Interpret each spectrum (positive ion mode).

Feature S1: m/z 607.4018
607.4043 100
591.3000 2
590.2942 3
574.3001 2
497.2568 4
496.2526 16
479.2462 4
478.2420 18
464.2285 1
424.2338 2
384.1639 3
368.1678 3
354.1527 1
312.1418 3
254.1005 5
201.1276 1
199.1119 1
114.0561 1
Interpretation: Ion formula probably C29H60NaO11+. Another ion of the same compound would help confirm this. Retention 1004 s.

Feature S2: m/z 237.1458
237.1456 46 C12H22NaO3+ precursor
159.1167 41 C12H15+ (H7NaO3 lost)
152.0018 35
149.0955 40 C10H13O+ (C2H9NaO2 lost)
133.1017 83 C10H13+ (C2H9NaO3 lost)
120.0892 34
119.0856 84 C9H11+ (C3H11NaO3 lost)
109.1011 42 C8H13+ (C4H9NaO3 lost)
107.0862 45 C8H11+ (C4H11NaO3 lost)
105.0705 100 C8H9+ (C4H13NaO3 lost)
99.0446 36 C5H7O2+ (C7H15NaO lost)
95.0850 38 C7H11+ (C5H11NaO3 lost)
93.0703 91 C7H9+ (C5H13NaO3 lost)
91.0539 63 C7H7+ (C5H15NaO3 lost)
81.0694 45 C6H9+ (C6H13NaO3 lost)
79.0548 86 C6H7+ (C6H15NaO3 lost)
67.0542 49 C5H7+ (C7H15NaO3 lost)
58.9606 36
Interpretation: Ion formula probably C12H22NaO3+. The call may need more than this one scan. Retention 1011 s.

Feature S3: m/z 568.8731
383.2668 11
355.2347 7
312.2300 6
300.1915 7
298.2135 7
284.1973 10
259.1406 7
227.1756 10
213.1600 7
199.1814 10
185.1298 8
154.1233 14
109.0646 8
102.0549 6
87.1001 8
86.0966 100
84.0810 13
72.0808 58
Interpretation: Low-mass fragments fit 154.1233 C9H16NO+, 102.0549 C4H8NO2+, 86.0966 C5H12N+, 84.0810 C5H10N+, 72.0808 C4H10N+. Commonly read as 86.0966 (leucine or isoleucine immonium), though other structures fit. Retention 1014 s.

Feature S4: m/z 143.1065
122.0191 28
104.0088 19
100.0252 18
97.1010 16 C7H13+ (CH2O2 lost)
91.0552 37 C7H7+ (CH8O2 lost)
87.0446 20 C4H7O2+ (C4H8 lost)
84.9605 16
83.0490 29 C5H7O+ (C3H8O lost)
82.0143 42
81.0700 56 C6H9+ (C2H6O2 lost)
80.9922 14
79.0545 37 C6H7+ (C2H8O2 lost)
73.0648 100 C4H9O+ (C4H6O lost)
71.0492 17 C4H7O+ (C4H8O lost)
69.0696 48 C5H9+ (C3H6O2 lost)
69.0337 23 C4H5O+ (C4H10O lost)
67.0541 14 C5H7+ (C3H8O2 lost)
59.0492 35 C3H7O+ (C5H8O lost)
Interpretation: Ion C8H15O2+, likely [M+H]+ of C8H14O2; structure open. Retention 1019 s.

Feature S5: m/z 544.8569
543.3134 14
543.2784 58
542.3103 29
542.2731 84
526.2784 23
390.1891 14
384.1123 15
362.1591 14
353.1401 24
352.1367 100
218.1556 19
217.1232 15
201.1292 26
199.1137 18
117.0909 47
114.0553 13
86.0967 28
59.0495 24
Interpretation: Low-mass fragments fit 114.0553 C5H8NO2+, 86.0967 C5H12N+, 59.0495 C3H7O+. Commonly read as 86.0967 (leucine or isoleucine immonium), though other structures fit. Retention 1021 s.

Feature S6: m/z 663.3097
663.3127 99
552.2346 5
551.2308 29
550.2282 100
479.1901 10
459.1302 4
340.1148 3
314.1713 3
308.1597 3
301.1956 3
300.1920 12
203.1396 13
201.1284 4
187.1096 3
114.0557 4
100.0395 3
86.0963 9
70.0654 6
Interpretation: Low-mass fragments fit 86.0963 C5H12N+, 70.0654 C4H8N+. Retention 1027 s.

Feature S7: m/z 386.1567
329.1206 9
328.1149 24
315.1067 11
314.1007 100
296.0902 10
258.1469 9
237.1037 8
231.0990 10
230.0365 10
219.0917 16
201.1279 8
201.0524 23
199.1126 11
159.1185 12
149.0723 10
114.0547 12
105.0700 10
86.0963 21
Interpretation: Low-mass fragments fit 114.0547 C5H8NO2+, 105.0700 C8H9+, 86.0963 C5H12N+. Commonly read as 86.0963 (leucine or isoleucine immonium), though other structures fit. Retention 1027 s.

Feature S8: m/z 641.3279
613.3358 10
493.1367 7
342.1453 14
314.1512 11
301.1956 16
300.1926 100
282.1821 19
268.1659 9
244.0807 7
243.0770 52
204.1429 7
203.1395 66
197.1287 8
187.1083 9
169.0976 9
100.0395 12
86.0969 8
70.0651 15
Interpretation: Low-mass fragments fit 169.0976 C8H13N2O2+, 100.0395 C4H6NO2+, 86.0969 C5H12N+, 70.0651 C4H8N+. Retention 1028 s.

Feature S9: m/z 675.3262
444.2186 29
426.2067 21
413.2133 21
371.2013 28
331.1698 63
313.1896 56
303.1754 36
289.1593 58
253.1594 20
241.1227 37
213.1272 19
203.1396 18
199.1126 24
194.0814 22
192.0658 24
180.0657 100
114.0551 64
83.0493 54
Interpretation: Low-mass fragments fit 114.0551 C5H8NO2+, 83.0493 C5H7O+. Tentative formulas, best first: C38H47N2O9+ (score 0.17, explains 100%). Retention 1032 s.

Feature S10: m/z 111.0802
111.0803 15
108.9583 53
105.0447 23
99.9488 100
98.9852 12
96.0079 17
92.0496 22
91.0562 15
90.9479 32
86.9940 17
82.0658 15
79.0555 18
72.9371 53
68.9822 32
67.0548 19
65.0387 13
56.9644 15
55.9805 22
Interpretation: Ion formula probably C7H11O+. Some main peaks are unassigned, so the spectrum may be mixed. Retention 1034 s.

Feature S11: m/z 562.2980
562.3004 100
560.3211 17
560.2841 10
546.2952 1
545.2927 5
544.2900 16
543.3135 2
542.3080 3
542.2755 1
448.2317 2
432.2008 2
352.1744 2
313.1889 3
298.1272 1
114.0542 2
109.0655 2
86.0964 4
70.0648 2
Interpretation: Ion C28H45NNaO9+, likely [M+Na]+ of C28H45NO9; structure open. Retention 1041 s.

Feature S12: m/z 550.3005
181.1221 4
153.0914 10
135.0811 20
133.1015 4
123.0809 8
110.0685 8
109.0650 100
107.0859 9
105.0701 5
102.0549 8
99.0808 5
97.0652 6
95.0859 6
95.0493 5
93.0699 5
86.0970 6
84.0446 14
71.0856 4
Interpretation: Tentative formulas, best first: C29H44NO9+ (score 0.84, explains 95%). Assuming C29H44NO9+: main product ions: 181.1221 C11H17O2+, 153.0914 C9H13O2+, 135.0811 C9H11O+, 133.1015 C10H13+, 123.0809 C8H11O+, 109.0650 C7H9O+, 107.0859 C8H11+, 105.0701 C8H9+, 99.0808 C6H11O+, 97.0652 C6H9O+, 95.0859 C7H11+, 95.0493 C6H7O+, 93.0699 C7H9+, 71.0856 C5H11+. Retention 1043 s.

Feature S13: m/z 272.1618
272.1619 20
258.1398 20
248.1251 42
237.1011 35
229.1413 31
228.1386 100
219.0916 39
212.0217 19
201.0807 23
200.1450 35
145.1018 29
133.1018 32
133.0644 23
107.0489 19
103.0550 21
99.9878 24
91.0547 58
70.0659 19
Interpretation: Low-mass fragments fit 145.1018 C11H13+, 133.1018 C10H13+, 103.0550 C8H7+, 91.0547 C7H7+, 70.0659 C4H8N+. Commonly read as 91.0547 (benzyl or tropylium), 70.0659 (proline immonium), though other structures fit. Retention 1047 s.

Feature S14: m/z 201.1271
201.1282 96
199.1234 57
158.1532 50
145.1008 66 C11H13+ (C3H4O lost)
143.0850 56 C11H11+ (C3H6O lost)
131.0854 100 C10H11+ (C4H6O lost)
129.0701 56 C10H9+ (C4H8O lost)
119.0859 50 C9H11+ (C5H6O lost)
117.0701 68 C9H9+ (C5H8O lost)
114.9716 56
108.0686 41
107.0858 62 C8H11+ (C6H6O lost)
105.0702 61 C8H9+ (C6H8O lost)
95.0848 41 C7H11+ (C7H6O lost)
91.0542 88 C7H7+ (C7H10O lost)
84.9594 56
83.0860 53 C6H11+ (C8H6O lost)
81.0703 75 C6H9+ (C8H8O lost)
Interpretation: Ion formula probably C14H17O+. Retention 1052 s.

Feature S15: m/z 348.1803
218.1264 13
217.1231 69 C14H17O2+ (C5H9NO3 lost)
199.1122 29 C14H15O+ (C5H11NO4 lost)
189.1280 65 C13H17O+ (C6H9NO4 lost)
180.0662 29 C9H10NO3+ (C10H16O2 lost)
175.1121 32 C12H15O+ (C7H11NO4 lost)
175.0758 36 C11H11O2+ (C8H15NO3 lost)
171.1178 18 C13H15+ (C6H11NO5 lost)
159.1178 17 C12H15+ (C7H11NO5 lost)
152.0711 26 C8H10NO2+ (C11H16O3 lost)
147.1169 18 C11H15+
147.0811 18 C10H11O+
133.1015 12 C10H13+
121.0287 44 C7H5O2+
114.0554 100 C5H8NO2+
107.0860 13 C8H11+
105.0701 20 C8H9+
95.0858 12 C7H11+
Interpretation: Ion C19H26NO5+, likely [M+H]+ of C19H25NO5; structure open. Retention 1057 s.

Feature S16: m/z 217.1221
201.1272 15
191.0902 10
190.0871 100
173.1336 13 C13H17+ (CO2 lost)
160.1218 10
159.1173 98 C12H15+ (C2H2O2 lost)
147.0678 25
145.1017 13 C11H13+ (C3H4O2 lost)
144.0934 17 C11H12+•
131.0862 62 C10H11+ (C4H6O2 lost)
130.0773 10
129.0706 10 C10H9+ (C4H8O2 lost)
119.0862 14 C9H11+ (C5H6O2 lost)
117.0698 30 C9H9+ (C5H8O2 lost)
105.0700 25 C8H9+ (C6H8O2 lost)
93.0699 8 C7H9+ (C7H8O2 lost)
91.0545 18 C7H7+ (C7H10O2 lost)
81.0701 8 C6H9+ (C8H8O2 lost)
Interpretation: Ion formula probably C14H17O2+. Retention 1058 s.

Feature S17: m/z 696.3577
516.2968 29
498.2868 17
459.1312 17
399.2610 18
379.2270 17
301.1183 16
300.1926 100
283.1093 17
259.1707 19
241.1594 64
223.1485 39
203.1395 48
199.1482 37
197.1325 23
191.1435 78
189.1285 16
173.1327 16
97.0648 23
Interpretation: Losses from the precursor: C6H12O6 to 516.2968. Low-mass fragments fit 173.1327 C13H17+, 97.0648 C6H9O+. Retention 1062 s.

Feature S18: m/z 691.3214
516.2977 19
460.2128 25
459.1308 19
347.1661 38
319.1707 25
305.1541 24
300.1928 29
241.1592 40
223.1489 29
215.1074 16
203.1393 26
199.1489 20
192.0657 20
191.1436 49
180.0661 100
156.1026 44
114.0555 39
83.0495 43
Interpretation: Low-mass fragments fit 156.1026 C8H14NO2+, 114.0555 C5H8NO2+, 83.0495 C5H7O+. Tentative formulas, best first: C38H47N2O10+ (score 0.19, explains 96%). Retention 1063 s.

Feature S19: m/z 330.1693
218.1546 14 C14H20NO+ (C5H4O3 lost)
217.1234 8 C14H17O2+ (C5H7NO2 lost)
201.1279 52 C14H17O+ (C5H7NO3 lost)
199.1123 18 C14H15O+ (C5H9NO3 lost)
189.1276 9 C13H17O+ (C6H7NO3 lost)
173.1329 25 C13H17+ (C6H7NO4 lost)
160.1205 13
159.1172 100 C12H15+ (C7H9NO4 lost)
159.0804 8 C11H11O+ (C8H13NO3 lost)
157.1015 8 C12H13+ (C7H11NO4 lost)
145.1016 14 C11H13+ (C8H11NO4 lost)
133.1015 13 C10H13+ (C9H11NO4 lost)
131.0858 34 C10H11+ (C9H13NO4 lost)
119.0859 8 C9H11+
117.0703 9 C9H9+
114.0550 25 C5H8NO2+
107.0857 15 C8H11+
105.0703 14 C8H9+
Interpretation: Ion C19H24NO4+, likely [M+H]+ of C19H23NO4; structure open. Retention 1072 s.

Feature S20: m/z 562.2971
562.2996 100 C28H45NNaO9+ precursor
560.3191 6
560.2848 7
546.2956 2
545.2928 8
544.2888 27 C28H43NNaO8+ (H2O lost)
542.3092 1
526.2797 1
449.2357 1
448.2313 4 C22H35NNaO7+ (C6H10O2 lost)
432.1988 1 C21H31NNaO7+ (C7H14O2 lost)
416.2058 2 C21H31NNaO6+ (C7H14O3 lost)
404.2416 2 C21H35NNaO5+ (C7H10O4 lost)
352.1735 1 C16H27NNaO6+
203.1398 1
159.1165 1
114.0554 1
86.0966 2 C5H12N+
Interpretation: Ion C28H45NNaO9+, likely [M+Na]+ of C28H45NO9; structure open. Retention 1087 s.

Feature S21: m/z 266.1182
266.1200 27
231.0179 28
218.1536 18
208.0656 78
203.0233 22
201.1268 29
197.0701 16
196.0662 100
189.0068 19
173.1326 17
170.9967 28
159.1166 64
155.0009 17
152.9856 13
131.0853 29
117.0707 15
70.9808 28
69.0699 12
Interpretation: Low-mass fragments fit 131.0853 C10H11+, 117.0707 C9H9+, 69.0699 C5H9+. Retention 1103 s.

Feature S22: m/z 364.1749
228.1030 2
201.1283 1
164.0713 2
162.0634 1
161.0602 10 C10H9O2+
159.1172 3
152.0713 1
134.0686 2
133.0651 18 C9H9O+
131.0860 1
121.0287 3
114.0552 13 C5H8NO2+
106.0735 9
105.0701 100 C8H9+
103.0545 1
95.0493 2
81.0336 1
79.0544 2
Interpretation: Ion C19H26NO6+, likely [M+H]+ of C19H25NO6; structure open. Retention 1114 s.

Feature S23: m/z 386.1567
273.1119 57 C16H17O4+ (C3H8NNaO2 lost)
262.0697 84 C11H13NNaO5+ (C8H12O lost)
254.0327 39
246.0762 37 C13H12NO4+ (C6H13NaO2 lost)
232.0594 36 C10H11NNaO4+ (C9H14O2 lost)
231.1002 41 C12H16NaO3+ (C7H9NO3 lost)
230.0340 56
213.1119 36 C11H17O4+ (C8H8NNaO2 lost)
212.0246 75
194.0150 65
177.0403 79 C6H9O6+
136.0373 36 C5H7NNaO2+
133.0650 42 C9H9O+
114.0558 62 C5H8NO2+
109.0650 35 C7H9O+
105.0702 100 C8H9+
95.0489 47 C6H7O+
81.0696 70 C6H9+
Interpretation: Ion C19H25NNaO6+, likely [M+Na]+ of C19H25NO6; structure open. Another ion of the same compound would help confirm this. Retention 1118 s.

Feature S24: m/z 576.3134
576.3157 100 C29H47NNaO9+ precursor
574.3337 1
574.3002 5
560.3129 1
559.3083 5
558.3051 15 C29H45NNaO8+ (H2O lost)
544.2877 1
540.2956 1
448.2325 1
432.2009 1 C21H31NNaO7+ (C8H16O2 lost)
416.2056 1
366.1911 1
312.1430 1 C13H23NNaO6+
89.0602 1
86.0966 1 C5H12N+
Interpretation: Ion C29H47NNaO9+, likely [M+Na]+ of C29H47NO9; structure open. Retention 1124 s.

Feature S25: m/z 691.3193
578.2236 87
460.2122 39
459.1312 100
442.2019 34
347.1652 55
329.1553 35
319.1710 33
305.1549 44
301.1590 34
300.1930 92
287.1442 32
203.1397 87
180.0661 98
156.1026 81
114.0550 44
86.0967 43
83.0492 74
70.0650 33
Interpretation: Low-mass fragments fit 156.1026 C8H14NO2+, 114.0550 C5H8NO2+, 86.0967 C5H12N+, 83.0492 C5H7O+, 70.0650 C4H8N+. Commonly read as 86.0967 (leucine or isoleucine immonium), 70.0650 (proline immonium), though other structures fit. Tentative formulas, best first: C36H48N2NaO10+ (score 0.13, explains 96%). Retention 1127 s.

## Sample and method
Species: Streptomyces
Acquired on: maXis
Preparation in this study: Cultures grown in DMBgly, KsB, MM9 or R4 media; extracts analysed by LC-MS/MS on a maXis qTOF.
Strain: DH12
Medium: R4
Dataset: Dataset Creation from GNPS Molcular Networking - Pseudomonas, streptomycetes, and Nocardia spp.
